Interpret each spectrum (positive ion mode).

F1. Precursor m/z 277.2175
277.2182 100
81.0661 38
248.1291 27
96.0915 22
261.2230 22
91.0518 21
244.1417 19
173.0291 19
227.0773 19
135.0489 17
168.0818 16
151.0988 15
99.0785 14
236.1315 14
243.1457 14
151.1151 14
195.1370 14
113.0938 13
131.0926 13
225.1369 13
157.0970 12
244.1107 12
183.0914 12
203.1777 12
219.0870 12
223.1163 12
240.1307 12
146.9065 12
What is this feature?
Tentative composition C18H29O2+. Much of the strong signal is not assigned to this ion. RT 385 s.

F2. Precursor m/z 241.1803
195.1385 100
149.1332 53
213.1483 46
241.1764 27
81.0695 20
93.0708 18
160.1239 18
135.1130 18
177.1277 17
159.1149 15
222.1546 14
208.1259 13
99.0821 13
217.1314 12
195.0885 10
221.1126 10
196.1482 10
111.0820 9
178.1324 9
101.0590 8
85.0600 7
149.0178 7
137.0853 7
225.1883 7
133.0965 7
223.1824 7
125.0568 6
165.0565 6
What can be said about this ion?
Tentative composition C14H25O3+. Estimated probability 0.90. RT 383 s.
Peaks:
- 81.0695 C6H9+
- 93.0708 C7H9+
- 101.0590 C5H9O2+
- 149.1332 C11H17+
- 160.1239 C12H16+•
- 177.1277 C12H17O+
- 195.1385 C12H19O2+
- 213.1483 C12H21O3+

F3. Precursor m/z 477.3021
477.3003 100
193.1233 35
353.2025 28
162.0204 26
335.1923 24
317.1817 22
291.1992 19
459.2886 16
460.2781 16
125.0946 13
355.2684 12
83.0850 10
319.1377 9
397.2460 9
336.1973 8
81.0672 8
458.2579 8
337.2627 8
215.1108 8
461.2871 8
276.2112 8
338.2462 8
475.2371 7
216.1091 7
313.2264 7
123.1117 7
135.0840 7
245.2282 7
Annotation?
Mass differences fit H2O to 459.2886. Fragments with one fitting formula: 83.0850 C6H11+. RT 345 s.

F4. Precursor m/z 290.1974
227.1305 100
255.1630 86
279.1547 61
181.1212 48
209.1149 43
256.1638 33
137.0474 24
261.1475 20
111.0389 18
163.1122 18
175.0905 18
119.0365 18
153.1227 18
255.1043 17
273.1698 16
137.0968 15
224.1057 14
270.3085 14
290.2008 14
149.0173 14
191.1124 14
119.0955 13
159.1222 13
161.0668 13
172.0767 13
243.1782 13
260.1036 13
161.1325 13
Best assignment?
Tentative composition C14H28NO5+. This scan alone may not settle the call. Much of the strong signal is not assigned to this ion. RT 318 s.

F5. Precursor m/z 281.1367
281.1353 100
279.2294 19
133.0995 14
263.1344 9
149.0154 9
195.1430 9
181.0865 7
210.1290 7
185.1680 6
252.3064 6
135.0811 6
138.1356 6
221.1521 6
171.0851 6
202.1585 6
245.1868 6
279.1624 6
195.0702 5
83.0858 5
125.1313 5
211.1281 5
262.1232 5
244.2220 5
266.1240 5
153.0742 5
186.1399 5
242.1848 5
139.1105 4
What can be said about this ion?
Fragments with one fitting formula: 83.0858 C6H11+. RT 322 s.

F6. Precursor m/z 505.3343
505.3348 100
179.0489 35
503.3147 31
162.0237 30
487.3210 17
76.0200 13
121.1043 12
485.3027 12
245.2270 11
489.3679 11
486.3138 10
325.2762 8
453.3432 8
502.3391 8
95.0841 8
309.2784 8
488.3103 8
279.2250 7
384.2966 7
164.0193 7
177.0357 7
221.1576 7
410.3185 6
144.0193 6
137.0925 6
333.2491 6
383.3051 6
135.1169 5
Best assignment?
Mass differences fit H2O to 487.3210. Fragments with one fitting formula: 135.1169 C10H15+. RT 397 s.

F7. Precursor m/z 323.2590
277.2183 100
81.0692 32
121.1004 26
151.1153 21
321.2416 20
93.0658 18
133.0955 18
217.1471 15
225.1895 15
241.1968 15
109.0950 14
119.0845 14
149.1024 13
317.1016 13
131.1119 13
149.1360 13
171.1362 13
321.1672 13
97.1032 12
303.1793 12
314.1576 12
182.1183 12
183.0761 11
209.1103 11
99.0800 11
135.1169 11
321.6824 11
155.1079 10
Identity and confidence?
Composition C20H35O3+; not identified further. RT 443 s.

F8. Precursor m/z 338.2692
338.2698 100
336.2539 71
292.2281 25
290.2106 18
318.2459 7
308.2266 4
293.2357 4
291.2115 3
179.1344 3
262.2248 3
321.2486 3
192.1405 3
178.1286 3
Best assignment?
Tentative composition C20H36NO3+. RT 327 s.

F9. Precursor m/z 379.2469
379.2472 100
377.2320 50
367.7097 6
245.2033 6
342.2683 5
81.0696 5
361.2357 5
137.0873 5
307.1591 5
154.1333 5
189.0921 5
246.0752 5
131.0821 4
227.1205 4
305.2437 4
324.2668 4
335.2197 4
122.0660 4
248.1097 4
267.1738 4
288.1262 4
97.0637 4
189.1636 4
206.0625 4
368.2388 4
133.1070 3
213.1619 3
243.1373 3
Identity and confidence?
Tentative composition C20H36NaO5+. RT 419 s.

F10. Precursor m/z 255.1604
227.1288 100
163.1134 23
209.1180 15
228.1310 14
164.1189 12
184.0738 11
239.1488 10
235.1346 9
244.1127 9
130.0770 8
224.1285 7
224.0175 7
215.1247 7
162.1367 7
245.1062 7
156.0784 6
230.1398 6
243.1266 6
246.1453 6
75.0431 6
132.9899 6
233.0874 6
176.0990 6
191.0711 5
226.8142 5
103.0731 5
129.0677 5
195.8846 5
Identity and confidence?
Tentative composition C14H23O4+. Another ion of the same compound would help confirm this. Estimated probability 0.78. RT 359 s.
Peaks:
- 75.0431 C3H7O2+
- 164.1189 C11H16O+•
- 184.0738 C9H12O4+•
- 209.1180 C12H17O3+
- 227.1288 C12H19O4+

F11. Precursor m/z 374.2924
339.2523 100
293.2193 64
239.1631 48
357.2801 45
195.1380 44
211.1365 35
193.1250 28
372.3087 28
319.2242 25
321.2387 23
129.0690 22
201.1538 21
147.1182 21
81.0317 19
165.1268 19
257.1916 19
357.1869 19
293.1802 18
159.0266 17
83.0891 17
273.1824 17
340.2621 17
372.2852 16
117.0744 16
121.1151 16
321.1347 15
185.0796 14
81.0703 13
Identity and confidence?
Formula candidates: C20H40NO5+, score 0.60. Top candidate: [M+H]+ of C20H39NO5. Assuming C20H40NO5+: main product ions: 339.2523 C20H35O4+, 257.1916 C18H25O+, 195.1380 C12H19O2+, 185.0796 C9H13O4+, 165.1268 C11H17O+, 129.0690 C10H9+, 81.0703 C6H9+. RT 416 s.

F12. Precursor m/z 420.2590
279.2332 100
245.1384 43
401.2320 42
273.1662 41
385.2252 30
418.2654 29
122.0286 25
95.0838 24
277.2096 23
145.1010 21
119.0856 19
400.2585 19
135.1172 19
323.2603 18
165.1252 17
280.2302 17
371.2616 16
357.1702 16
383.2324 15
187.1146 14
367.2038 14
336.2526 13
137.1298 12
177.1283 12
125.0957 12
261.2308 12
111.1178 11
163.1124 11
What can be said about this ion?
Fragments with one fitting formula: 163.1124 C11H15O+, 145.1010 C11H13+, 135.1172 C10H15+, 119.0856 C9H11+, 111.1178 C8H15+. RT 327 s.

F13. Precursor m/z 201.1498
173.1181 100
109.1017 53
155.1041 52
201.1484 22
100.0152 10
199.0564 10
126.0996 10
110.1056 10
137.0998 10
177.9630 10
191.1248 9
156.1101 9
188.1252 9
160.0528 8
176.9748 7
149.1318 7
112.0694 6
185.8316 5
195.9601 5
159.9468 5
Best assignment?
Tentative composition C11H21O3+. May be an in-source fragment. Estimated probability 0.79. RT 381 s.
Peaks:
- 109.1017 C8H13+
- 173.1181 C9H17O3+
- 201.1484 precursor

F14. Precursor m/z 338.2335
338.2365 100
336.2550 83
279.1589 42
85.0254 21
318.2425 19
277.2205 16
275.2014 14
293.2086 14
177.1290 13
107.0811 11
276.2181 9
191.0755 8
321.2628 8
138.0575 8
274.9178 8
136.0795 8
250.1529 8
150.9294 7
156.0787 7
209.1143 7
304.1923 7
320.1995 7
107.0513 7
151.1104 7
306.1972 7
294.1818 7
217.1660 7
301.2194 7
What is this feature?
Mass differences fit C3H9N to 279.1589. Fragments with one fitting formula: 107.0811 C3H11N2O2+. RT 337 s.

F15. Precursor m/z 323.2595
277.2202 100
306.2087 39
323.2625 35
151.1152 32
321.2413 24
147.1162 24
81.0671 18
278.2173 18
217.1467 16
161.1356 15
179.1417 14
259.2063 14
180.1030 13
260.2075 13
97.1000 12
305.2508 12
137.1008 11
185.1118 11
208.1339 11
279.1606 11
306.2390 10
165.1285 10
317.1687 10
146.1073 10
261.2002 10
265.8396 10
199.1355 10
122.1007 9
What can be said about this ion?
Tentative composition C20H35O3+. Much of the strong signal is not assigned to this ion. RT 334 s.

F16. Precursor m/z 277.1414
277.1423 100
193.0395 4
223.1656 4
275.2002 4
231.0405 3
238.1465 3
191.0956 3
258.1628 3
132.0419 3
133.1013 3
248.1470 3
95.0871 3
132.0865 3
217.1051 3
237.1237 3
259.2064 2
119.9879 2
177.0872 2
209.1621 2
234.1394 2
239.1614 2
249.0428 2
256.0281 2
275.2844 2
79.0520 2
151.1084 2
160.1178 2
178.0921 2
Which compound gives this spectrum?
Tentative composition C14H22NaO4+. This scan alone may not settle the call. RT 360 s.

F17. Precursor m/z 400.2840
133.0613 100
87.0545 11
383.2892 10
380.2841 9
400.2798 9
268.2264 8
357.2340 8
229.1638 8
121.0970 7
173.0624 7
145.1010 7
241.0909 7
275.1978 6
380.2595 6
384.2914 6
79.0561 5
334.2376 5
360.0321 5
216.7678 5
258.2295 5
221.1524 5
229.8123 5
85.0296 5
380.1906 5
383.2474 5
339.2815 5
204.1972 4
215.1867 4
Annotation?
Tentative composition C20H38N3O5+. This scan alone may not settle the call. Estimated probability 0.65. RT 415 s.
Peaks:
- 87.0545 C3H7N2O+
- 121.0970 C4H13N2O2+
- 133.0613 C4H9N2O3+
- 145.1010 C11H13+
- 204.1972 C11H26NO2+
- 268.2264 C16H30NO2+
- 275.1978 C13H27N2O4+
- 400.2798 precursor
Candidates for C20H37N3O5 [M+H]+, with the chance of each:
- CCCCCCCCCCCCCC(=O)NCC(=O)NC(CC(N)=O)C(=O)O, p=0.23
- not listed, p=0.77

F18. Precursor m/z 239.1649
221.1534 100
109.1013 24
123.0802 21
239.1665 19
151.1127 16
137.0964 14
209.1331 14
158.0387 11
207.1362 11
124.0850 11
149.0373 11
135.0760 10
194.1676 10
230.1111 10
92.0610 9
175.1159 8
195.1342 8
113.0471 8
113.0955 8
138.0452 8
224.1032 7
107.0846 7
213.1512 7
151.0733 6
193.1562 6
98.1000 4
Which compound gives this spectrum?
Ion C14H23O3+, likely [M+H]+ of C14H22O3; structure open. Estimated probability 0.71. RT 390 s.
Peaks:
- 107.0846 C8H11+
- 109.1013 C8H13+
- 113.0955 C7H13O+
- 123.0802 C8H11O+
- 137.0964 C9H13O+
- 151.1127 C10H15O+
- 221.1534 C14H21O2+
- 239.1665 precursor

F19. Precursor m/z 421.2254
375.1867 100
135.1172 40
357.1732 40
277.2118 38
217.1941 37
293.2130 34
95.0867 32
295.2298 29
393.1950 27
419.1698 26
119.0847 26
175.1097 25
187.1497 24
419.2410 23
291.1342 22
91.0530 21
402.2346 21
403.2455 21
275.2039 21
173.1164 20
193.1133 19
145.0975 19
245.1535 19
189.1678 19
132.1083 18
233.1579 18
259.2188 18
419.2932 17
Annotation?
Mass differences fit C2H4 to 393.1950. Fragments with one fitting formula: 135.1172 C10H15+, 95.0867 C7H11+. RT 366 s.

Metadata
Sample origin: Mus musculus
Mass spectrometer: maXis
Study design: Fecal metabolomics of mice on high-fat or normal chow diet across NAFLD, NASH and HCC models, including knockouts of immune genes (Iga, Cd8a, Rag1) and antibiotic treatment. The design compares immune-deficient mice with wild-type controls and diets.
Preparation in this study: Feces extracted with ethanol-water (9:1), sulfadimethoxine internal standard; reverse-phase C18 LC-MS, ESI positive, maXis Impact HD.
Time: 11 months
Antibiotics: none
Method: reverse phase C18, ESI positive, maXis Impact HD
Treatment: high-fat diet
Material: feces
Health: obese no IgA
Strain: C57Bl/6
Extract: ethanol-water (9:1)
Genotype: Iga knockout
Project: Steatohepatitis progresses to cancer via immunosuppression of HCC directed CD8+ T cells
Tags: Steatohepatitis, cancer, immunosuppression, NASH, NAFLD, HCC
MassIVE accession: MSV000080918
